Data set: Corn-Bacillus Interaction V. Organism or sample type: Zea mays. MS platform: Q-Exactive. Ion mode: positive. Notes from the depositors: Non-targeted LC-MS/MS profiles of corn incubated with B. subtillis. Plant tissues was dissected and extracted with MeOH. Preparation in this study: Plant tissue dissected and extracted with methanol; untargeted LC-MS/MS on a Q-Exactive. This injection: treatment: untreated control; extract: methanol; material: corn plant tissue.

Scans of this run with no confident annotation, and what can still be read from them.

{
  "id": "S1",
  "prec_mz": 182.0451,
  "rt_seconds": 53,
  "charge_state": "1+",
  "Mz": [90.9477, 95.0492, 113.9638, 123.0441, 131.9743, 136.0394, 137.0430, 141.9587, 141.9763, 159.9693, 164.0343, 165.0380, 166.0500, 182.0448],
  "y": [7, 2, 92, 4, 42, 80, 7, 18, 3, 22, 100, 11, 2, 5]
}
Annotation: [M+H]+ of C8H7NO4; probably DIBOA, O=C1C(O)Oc2ccccc2N1O or a near isomer. Some main peaks are unassigned, so the spectrum may be mixed.

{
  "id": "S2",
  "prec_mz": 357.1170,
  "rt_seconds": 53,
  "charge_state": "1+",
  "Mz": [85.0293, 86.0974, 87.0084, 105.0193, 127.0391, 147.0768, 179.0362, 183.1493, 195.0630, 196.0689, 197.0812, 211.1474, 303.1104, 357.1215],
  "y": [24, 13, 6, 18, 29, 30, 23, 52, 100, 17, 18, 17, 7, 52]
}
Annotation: Neutral losses: C6H10O5 to 195.0630. Low-mass fragments fit 127.0391 C6H7O3+, 87.0084 C3H3O3+.

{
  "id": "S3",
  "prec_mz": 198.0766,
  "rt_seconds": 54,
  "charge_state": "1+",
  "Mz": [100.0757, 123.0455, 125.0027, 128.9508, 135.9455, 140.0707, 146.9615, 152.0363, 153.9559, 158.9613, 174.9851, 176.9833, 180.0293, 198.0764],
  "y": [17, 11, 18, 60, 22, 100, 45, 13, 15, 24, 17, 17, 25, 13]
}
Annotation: Best ion formula, uncertain: C9H12NO4+. This scan alone may not settle the call. Some main peaks are unassigned, so the spectrum may be mixed.

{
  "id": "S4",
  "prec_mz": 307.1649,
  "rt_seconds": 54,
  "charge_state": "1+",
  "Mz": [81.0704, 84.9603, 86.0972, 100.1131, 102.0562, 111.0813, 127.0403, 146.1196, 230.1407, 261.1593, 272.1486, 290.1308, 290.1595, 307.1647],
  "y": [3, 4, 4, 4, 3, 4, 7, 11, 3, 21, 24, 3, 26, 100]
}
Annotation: Best ion formula, uncertain: C16H23N2O4+. This scan alone may not settle the call.

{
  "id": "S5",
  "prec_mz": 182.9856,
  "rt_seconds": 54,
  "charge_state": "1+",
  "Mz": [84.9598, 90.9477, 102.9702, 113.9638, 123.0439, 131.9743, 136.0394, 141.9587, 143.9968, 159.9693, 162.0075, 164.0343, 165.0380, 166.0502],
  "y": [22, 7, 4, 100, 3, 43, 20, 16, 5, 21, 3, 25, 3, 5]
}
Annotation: Likely inorganic or metal-containing ion. (p = 0.80)

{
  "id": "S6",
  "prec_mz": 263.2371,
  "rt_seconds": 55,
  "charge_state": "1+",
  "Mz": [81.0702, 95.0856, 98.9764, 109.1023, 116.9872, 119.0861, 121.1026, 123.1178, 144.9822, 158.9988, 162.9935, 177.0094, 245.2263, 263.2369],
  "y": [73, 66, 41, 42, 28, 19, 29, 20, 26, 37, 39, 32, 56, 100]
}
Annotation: Composition C18H31O+; not identified further. Possibly formed in the source.

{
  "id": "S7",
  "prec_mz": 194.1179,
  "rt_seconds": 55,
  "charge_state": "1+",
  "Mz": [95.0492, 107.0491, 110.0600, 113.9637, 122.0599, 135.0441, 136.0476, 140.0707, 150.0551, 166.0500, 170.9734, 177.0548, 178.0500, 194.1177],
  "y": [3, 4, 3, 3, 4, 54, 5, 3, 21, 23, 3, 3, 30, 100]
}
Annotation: Ion C11H16NO2+, likely [M+H]+ of C11H15NO2; structure open. (p = 0.72).
Assigned peaks: 95.0492: C6H7O+; 107.0491: C7H7O+; 110.0600: C6H8NO+; 122.0599: C7H8NO+; 135.0441: C8H7O2+; 140.0707: C7H10NO2+; 150.0551: C8H8NO2+; 194.1177: precursor

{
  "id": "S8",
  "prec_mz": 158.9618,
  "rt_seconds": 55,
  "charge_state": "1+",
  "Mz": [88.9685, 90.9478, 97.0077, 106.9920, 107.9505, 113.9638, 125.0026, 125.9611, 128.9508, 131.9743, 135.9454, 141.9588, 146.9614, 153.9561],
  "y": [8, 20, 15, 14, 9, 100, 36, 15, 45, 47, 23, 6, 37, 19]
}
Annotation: Likely inorganic or metal-containing ion. (p = 0.80)

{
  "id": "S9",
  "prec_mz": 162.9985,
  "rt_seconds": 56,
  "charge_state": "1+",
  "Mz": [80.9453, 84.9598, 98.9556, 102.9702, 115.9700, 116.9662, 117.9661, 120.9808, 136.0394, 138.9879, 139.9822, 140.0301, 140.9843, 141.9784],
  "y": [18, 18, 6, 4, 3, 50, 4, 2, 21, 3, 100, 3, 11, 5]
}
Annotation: Likely inorganic or metal-containing ion. (p = 0.80)

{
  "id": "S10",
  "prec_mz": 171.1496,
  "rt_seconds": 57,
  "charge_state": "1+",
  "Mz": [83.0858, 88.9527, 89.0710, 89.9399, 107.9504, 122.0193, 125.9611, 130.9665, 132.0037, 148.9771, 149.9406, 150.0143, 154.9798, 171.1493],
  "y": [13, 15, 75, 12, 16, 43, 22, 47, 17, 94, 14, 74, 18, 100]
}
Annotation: Best ion formula, uncertain: C9H19N2O+. This scan alone may not settle the call. Some main peaks are unassigned, so the spectrum may be mixed.

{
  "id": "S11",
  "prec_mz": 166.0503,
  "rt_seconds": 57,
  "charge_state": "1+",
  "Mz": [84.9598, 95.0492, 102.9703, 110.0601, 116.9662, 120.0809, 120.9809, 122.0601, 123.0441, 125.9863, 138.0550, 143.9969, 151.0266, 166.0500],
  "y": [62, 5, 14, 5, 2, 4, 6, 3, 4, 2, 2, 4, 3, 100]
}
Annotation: Best ion formula, uncertain: C8H8NO3+. Possibly formed in the source.

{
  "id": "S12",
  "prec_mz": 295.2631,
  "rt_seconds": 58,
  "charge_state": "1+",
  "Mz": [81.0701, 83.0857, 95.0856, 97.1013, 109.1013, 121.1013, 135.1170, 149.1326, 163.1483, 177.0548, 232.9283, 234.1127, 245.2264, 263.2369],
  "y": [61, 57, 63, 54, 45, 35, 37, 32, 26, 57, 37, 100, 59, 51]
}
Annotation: Best ion formula, uncertain: C19H35O2+. (p = 0.59).
Assigned peaks: 81.0701: C6H9+; 83.0857: C6H11+; 95.0856: C7H11+; 97.1013: C7H13+; 109.1013: C8H13+; 121.1013: C9H13+; 135.1170: C10H15+; 149.1326: C11H17+; 163.1483: C12H19+; 245.2264: C18H29+; 263.2369: C18H31O+

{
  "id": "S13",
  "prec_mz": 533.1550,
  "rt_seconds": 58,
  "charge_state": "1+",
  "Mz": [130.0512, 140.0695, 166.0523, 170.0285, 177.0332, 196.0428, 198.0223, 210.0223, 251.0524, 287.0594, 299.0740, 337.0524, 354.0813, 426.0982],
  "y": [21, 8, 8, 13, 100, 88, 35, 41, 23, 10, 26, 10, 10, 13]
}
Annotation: Ion C20H29N4O11S+, likely [M+H]+ of C20H28N4O11S; structure open. (p = 0.79).
Assigned peaks: 196.0428: C9H10NO2S+; 198.0223: C8H8NO3S+; 210.0223: C9H8NO3S+; 299.0740: C17H15O3S+

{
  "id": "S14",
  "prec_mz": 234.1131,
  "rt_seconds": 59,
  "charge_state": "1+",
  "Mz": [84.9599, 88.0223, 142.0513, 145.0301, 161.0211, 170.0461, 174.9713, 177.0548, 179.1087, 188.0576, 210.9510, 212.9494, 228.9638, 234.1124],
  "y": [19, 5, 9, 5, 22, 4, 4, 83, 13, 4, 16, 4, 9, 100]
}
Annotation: Composition C13H16NO3+; not identified further. This scan alone may not settle the call.

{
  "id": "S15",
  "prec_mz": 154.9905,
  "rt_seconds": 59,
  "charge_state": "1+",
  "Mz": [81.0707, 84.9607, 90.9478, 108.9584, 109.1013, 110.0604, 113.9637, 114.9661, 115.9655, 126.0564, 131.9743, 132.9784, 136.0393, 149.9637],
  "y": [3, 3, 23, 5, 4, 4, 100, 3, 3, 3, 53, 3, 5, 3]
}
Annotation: Reads as iron adduct ion (FeC4H7N2O+). (p = 0.92)

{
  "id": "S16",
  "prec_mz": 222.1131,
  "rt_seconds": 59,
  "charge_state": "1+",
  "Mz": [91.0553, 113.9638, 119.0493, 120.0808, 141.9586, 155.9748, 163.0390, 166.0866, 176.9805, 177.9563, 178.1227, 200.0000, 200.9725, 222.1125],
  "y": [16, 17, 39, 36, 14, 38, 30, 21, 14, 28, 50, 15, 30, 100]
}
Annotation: Ion C12H16NO3+, likely [M+H]+ of C12H15NO3; structure open.

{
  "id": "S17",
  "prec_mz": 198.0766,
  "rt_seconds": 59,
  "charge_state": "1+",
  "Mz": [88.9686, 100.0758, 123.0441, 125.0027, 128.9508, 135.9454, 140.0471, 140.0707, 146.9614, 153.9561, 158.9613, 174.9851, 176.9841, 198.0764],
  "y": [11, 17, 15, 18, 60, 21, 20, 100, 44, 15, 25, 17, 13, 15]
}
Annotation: Best ion formula, uncertain: C9H12NO4+. This scan alone may not settle the call. Some main peaks are unassigned, so the spectrum may be mixed.

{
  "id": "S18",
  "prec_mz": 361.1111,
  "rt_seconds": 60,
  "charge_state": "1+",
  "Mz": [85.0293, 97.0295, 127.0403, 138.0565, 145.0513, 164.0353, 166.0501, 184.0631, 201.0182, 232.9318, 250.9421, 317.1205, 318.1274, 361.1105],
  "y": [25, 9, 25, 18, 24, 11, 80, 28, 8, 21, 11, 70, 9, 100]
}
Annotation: Best ion formula, uncertain: C13H22NaO10+. This scan alone may not settle the call.

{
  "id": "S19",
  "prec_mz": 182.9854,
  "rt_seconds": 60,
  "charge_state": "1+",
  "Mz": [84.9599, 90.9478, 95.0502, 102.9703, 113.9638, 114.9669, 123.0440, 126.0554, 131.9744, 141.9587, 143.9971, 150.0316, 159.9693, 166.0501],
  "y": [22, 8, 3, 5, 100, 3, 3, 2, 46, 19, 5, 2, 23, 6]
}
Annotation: Likely inorganic or metal-containing ion. (p = 0.80)

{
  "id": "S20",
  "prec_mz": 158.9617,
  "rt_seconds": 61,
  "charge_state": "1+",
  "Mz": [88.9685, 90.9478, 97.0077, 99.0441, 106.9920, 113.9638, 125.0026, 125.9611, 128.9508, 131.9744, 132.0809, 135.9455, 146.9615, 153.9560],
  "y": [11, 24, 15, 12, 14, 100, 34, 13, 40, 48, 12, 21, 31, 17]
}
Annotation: Likely inorganic or metal-containing ion. (p = 0.80)

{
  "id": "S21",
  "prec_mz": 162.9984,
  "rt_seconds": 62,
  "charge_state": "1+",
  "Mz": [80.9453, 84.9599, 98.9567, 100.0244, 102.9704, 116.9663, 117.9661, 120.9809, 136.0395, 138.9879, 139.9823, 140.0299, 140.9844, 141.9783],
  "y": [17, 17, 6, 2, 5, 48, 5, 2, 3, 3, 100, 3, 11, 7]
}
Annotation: Likely inorganic or metal-containing ion. (p = 0.80)

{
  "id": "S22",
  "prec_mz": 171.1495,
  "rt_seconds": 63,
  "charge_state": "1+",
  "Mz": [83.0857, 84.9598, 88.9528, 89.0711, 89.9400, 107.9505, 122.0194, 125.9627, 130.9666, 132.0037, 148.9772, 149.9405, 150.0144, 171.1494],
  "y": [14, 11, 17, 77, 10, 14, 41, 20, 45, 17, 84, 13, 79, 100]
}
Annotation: Best ion formula, uncertain: C9H19N2O+. This scan alone may not settle the call. Some main peaks are unassigned, so the spectrum may be mixed.

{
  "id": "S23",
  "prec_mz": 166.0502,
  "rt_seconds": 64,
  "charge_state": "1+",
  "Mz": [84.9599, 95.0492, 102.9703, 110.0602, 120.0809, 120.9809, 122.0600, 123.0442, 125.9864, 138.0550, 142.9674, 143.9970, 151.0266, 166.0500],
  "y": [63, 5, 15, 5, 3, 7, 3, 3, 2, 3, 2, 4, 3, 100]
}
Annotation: Reads as calcium adduct ion (CaC2H12N3O3+). (p = 0.59)

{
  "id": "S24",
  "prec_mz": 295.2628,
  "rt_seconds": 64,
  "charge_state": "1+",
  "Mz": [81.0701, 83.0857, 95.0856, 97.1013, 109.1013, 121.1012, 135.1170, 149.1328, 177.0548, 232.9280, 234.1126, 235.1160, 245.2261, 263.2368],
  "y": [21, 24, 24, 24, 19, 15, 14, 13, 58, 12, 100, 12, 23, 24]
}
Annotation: Best ion formula, uncertain: C19H35O2+. (p = 0.59).
Assigned peaks: 81.0701: C6H9+; 83.0857: C6H11+; 95.0856: C7H11+; 97.1013: C7H13+; 109.1013: C8H13+; 121.1012: C9H13+; 135.1170: C10H15+; 149.1328: C11H17+; 245.2261: C18H29+; 263.2368: C18H31O+

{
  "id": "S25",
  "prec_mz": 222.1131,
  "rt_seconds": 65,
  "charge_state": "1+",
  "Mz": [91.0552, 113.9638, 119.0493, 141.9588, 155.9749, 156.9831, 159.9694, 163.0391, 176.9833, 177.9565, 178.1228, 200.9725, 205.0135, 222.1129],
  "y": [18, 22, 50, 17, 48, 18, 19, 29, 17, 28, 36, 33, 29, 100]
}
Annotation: Composition C12H16NO3+; not identified further.

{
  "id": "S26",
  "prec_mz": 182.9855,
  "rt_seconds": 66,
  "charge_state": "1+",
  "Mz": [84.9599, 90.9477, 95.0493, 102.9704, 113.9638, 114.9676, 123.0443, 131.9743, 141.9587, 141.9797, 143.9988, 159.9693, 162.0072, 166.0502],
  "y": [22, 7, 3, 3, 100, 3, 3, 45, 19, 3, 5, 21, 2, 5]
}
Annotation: Likely inorganic or metal-containing ion. (p = 0.80)

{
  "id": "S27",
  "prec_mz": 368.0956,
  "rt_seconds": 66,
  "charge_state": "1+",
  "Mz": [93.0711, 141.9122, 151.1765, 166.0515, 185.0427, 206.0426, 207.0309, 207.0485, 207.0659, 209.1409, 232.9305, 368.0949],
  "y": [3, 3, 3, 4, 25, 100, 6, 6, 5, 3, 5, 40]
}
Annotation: Ion C14H19NNaO9+, likely [M+Na]+ of C14H19NO9; structure open. Another ion of the same compound would help confirm this. (p = 0.78).
Assigned peaks: 185.0427: C6H10NaO5+; 206.0426: C8H9NNaO4+; 207.0659: C11H11O4+; 368.0949: precursor

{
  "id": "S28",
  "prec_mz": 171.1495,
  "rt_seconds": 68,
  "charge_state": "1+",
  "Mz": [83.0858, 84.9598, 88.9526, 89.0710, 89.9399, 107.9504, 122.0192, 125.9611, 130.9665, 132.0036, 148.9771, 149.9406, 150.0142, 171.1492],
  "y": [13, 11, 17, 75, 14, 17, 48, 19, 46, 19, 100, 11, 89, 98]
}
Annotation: Best ion formula, uncertain: C9H19N2O+. This scan alone may not settle the call. Some main peaks are unassigned, so the spectrum may be mixed.

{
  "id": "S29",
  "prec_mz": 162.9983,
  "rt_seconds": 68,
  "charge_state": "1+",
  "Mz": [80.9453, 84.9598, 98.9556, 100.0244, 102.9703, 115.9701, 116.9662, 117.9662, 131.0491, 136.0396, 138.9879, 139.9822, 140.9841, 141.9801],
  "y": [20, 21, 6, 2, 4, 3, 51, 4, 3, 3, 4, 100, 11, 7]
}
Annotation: Likely inorganic or metal-containing ion. (p = 0.80)
